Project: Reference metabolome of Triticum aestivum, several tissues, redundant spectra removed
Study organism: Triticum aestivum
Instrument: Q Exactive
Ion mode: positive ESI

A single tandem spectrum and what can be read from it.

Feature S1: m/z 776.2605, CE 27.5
124.0391[999]
268.0811[404] C12H14NO6+
106.0286[227]
153.0545[134] C8H9O3+
430.1346[111] C18H24NO11+
185.0805[99] C9H13O4+
85.0283[83] C4H5O2+
125.0595[79] C7H9O2+
81.0334[66] C5H5O+
70.0651[61]
69.0335[52] C4H5O+
154.0622[52]
250.0706[49] C12H12NO5+
109.0282[45] C6H5O2+
97.0283[36]
96.0444[34]
127.0390[33]
Interpretation: Best ion formula, uncertain: C33H46NO20+. (p = 0.77)
